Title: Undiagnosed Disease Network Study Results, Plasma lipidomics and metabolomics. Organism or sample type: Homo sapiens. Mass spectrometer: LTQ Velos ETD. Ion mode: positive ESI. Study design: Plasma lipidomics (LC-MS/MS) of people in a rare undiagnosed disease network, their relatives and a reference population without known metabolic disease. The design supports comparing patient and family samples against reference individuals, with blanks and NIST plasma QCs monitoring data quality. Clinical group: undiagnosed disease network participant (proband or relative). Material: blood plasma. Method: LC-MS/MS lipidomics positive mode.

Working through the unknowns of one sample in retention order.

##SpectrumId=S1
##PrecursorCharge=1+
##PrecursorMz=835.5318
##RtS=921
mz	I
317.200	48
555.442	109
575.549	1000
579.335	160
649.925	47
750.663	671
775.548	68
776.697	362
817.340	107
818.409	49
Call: Tentative composition C48H76NaO10+.

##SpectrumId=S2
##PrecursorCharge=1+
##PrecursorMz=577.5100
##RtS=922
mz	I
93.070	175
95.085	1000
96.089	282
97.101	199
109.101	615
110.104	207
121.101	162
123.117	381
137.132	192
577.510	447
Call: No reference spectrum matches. No confident formula. By mass alone: 137.132 C10H17+, 123.117 C9H15+, 121.101 C9H13+, 109.101 C8H13+, 97.101 C7H13+, 95.085 C7H11+, 93.070 C7H9+.

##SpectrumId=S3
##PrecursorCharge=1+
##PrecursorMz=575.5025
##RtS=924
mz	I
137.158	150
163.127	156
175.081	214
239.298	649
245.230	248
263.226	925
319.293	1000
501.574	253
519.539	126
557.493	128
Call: Tentative composition C37H67O4+. Some main peaks are unassigned, so the spectrum may be mixed.

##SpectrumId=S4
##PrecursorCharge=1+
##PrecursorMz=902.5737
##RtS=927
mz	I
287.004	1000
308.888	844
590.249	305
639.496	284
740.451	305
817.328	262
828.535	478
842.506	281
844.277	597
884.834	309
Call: Tentative composition C47H85NO13P+. Another ion of the same compound would help confirm this.

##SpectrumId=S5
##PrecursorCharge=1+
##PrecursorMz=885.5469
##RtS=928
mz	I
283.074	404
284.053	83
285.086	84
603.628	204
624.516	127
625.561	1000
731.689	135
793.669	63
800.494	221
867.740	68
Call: Ion formula C47H82O13P+; adduct and structure open. A better scan would help confirm this.

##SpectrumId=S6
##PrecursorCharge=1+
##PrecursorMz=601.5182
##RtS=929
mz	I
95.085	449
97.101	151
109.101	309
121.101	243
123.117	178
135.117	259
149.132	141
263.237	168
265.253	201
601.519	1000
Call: Likely formula C39H70O5 ([M+H-H2O]+, ion C39H69O4+).
Peaks:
95.085 C7H11+
97.101 C7H13+
109.101 C8H13+
121.101 C9H13+
123.117 C9H15+
135.117 C10H15+
149.132 C11H17+
263.237 C18H31O+
265.253 C18H33O+
601.519 precursor

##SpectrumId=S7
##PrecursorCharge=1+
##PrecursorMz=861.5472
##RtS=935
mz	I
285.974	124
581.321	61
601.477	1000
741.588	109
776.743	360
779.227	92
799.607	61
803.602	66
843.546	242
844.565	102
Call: Tentative composition C45H82O13P+. A better scan would help confirm this.

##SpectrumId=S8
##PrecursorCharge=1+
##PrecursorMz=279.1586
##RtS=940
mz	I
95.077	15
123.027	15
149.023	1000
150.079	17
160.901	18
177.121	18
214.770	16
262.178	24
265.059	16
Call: Likely formula C16H22O4 ([M+H]+, ion C16H23O4+). Class: Benzene and substituted derivatives.
Peaks:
149.023 C8H5O3+
Candidates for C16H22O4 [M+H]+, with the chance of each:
Diisobutyl phthalate, CC(C)COC(=O)c1ccccc1C(=O)OCC(C)C 29%
Dibutyl phthalate, CCCCOC(=O)c1ccccc1C(=O)OCCCC 7%
Octyl hydrogen phthalate, CCCCCCCCOC(=O)c1ccccc1C(=O)O 6%
other 58%

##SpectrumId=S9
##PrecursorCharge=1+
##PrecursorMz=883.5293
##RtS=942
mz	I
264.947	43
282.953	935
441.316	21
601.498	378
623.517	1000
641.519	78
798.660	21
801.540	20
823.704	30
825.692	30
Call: Probably PI 38:6, C47H79O13P, as [M+H]+. A better scan would help confirm this.
Peaks:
601.498 C42H65O2+

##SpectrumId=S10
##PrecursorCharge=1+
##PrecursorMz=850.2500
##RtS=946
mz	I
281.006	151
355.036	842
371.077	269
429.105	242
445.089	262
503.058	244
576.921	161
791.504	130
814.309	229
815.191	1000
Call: Reads as siloxane background ion. A better scan would help confirm this.

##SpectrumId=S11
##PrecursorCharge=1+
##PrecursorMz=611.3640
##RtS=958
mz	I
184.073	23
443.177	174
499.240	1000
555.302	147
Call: Tentative composition C40H52O3P+. Class: Benzene and substituted derivatives.
Peaks:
443.177 C28H28O3P+
499.240 C32H36O3P+
555.302 C36H44O3P+
Candidates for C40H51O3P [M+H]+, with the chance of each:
CC(C)(C)c1ccc(OP(Oc2ccc(-c3ccccc3)cc2)Oc2ccc(C(C)(C)C)cc2C(C)(C)C)c(C(C)(C)C)c1 (in silico) 10%
other 90%

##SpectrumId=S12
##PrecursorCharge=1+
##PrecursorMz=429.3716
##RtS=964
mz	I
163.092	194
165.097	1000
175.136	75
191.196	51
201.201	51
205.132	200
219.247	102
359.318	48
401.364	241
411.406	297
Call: Ion formula C29H49O2+; adduct and structure open. A better scan would help confirm this. Some main peaks are unassigned, so the spectrum may be mixed.

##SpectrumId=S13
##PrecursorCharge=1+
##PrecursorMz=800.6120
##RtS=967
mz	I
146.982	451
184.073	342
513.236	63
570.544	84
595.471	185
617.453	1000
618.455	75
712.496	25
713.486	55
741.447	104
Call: Likely formula C45H86NO8P ([M+H]+, ion C45H87NO8P+). A better scan would help confirm this.
Peaks:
184.073 C5H15NO4P+
570.544 C35H72NO4+
617.453 C34H66O7P+

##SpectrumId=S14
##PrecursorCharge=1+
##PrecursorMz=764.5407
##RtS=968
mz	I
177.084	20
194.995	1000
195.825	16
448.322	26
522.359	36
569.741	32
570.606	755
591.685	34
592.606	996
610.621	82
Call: Tentative composition C40H79NO10P+. A better scan would help confirm this.

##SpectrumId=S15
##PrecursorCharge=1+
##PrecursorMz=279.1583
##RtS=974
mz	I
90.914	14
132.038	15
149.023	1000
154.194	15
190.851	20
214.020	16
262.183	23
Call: Likely formula C16H22O4 ([M+H]+, ion C16H23O4+). Class: Benzene and substituted derivatives.
Peaks:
149.023 C8H5O3+
Candidates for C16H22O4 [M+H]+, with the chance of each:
Diisobutyl phthalate, CC(C)COC(=O)c1ccccc1C(=O)OCC(C)C 29%
Dibutyl phthalate, CCCCOC(=O)c1ccccc1C(=O)OCCCC 7%
Octyl hydrogen phthalate, CCCCCCCCOC(=O)c1ccccc1C(=O)O 5%
other 59%

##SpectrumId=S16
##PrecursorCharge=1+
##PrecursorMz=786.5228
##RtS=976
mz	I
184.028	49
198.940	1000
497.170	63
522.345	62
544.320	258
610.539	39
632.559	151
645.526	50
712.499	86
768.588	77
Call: Tentative composition C40H78NNaO10P+. Another ion of the same compound would help confirm this.
Peaks:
632.559 C38H75NNaO4+

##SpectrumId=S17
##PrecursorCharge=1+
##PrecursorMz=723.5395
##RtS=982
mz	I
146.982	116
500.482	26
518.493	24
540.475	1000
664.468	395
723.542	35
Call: Tentatively the lipid SM 34:2;O2 (C39H77N2O6P, [M+Na]+).
Peaks:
146.982 C2H5NaO4P+
664.468 C36H68NNaO6P+
723.542 precursor

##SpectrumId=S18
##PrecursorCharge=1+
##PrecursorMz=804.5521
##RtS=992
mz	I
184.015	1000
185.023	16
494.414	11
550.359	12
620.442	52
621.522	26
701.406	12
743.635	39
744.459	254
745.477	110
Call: Tentative composition C46H79NO8P+. Class: Glycerophospholipids.
Peaks:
620.442 C36H63NO5P+
745.477 C43H70O8P+

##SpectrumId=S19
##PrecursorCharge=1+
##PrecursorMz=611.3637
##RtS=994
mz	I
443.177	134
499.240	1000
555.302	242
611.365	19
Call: Tentative composition C40H52O3P+. Class: Benzene and substituted derivatives.
Peaks:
443.177 C28H28O3P+
499.240 C32H36O3P+
555.302 C36H44O3P+
611.365 precursor
Candidates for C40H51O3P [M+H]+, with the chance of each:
CC(C)(C)c1ccc(OP(Oc2ccc(-c3ccccc3)cc2)Oc2ccc(C(C)(C)C)cc2C(C)(C)C)c(C(C)(C)C)c1 (in silico) 10%
other 90%

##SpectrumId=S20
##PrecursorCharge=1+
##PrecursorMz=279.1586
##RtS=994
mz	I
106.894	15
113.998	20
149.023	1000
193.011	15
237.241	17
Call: Likely formula C16H22O4 ([M+H]+, ion C16H23O4+). Class: Benzene and substituted derivatives.
Peaks:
149.023 C8H5O3+
Candidates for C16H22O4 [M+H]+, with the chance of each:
Dibutyl phthalate, CCCCOC(=O)c1ccccc1C(=O)OCCCC 27%
Diisobutyl phthalate, CC(C)COC(=O)c1ccccc1C(=O)OCC(C)C 7%
Octyl hydrogen phthalate, CCCCCCCCOC(=O)c1ccccc1C(=O)O 7%
other 59%

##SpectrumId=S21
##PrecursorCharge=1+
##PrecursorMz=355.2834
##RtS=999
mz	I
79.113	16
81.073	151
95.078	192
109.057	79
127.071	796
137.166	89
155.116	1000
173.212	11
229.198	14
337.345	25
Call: Ion formula C21H39O4+; adduct and structure open. A better scan would help confirm this. Some main peaks are unassigned, so the spectrum may be mixed.

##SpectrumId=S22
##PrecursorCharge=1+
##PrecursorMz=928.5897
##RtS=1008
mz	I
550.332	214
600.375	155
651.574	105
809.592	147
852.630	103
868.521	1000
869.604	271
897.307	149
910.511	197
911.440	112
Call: Ion formula C49H87NO13P+; adduct and structure open. Another ion of the same compound would help confirm this.

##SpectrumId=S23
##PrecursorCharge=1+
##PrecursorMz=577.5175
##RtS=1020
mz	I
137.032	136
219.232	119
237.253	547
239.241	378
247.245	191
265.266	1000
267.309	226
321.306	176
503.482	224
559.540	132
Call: Ion formula C37H69O4+; adduct and structure open. A better scan would help confirm this.

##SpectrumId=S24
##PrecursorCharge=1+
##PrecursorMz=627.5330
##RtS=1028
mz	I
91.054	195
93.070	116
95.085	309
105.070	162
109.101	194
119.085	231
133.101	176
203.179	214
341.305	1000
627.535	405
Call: Tentative composition C41H71O4+.
Peaks:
91.054 C7H7+
93.070 C7H9+
95.085 C7H11+
105.070 C8H9+
109.101 C8H13+
119.085 C9H11+
133.101 C10H13+
203.179 C15H23+
341.305 C21H41O3+
627.535 precursor

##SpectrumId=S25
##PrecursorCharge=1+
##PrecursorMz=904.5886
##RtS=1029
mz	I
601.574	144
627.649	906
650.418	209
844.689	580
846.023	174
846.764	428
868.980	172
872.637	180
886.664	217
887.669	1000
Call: Tentative composition C47H87NO13P+.

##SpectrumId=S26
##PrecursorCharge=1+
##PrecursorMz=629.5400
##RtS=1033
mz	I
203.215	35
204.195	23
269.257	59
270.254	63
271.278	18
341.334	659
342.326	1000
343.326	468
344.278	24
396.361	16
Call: Tentative composition C41H71O4+. The selected precursor is its M+2 isotope peak.

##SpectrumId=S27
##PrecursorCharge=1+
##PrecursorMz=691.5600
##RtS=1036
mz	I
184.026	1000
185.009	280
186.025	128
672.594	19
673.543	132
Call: Reads as inorganic or metal-containing ion. A better scan would help confirm this.

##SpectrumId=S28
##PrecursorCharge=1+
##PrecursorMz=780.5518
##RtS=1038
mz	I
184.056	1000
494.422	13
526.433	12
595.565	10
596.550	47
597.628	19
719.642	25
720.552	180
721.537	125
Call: Tentative composition C44H79NO8P+. A better scan would help confirm this.

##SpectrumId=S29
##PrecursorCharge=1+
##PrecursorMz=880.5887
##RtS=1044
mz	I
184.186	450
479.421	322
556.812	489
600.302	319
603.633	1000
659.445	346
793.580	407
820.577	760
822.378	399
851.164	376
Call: Tentative composition C45H87NO13P+.

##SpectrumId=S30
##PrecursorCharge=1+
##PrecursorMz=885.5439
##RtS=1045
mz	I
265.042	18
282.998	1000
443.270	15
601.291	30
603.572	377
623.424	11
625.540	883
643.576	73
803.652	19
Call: Tentative composition C45H83NaO13P+. A better scan would help confirm this.
Peaks:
603.572 C40H75O3+
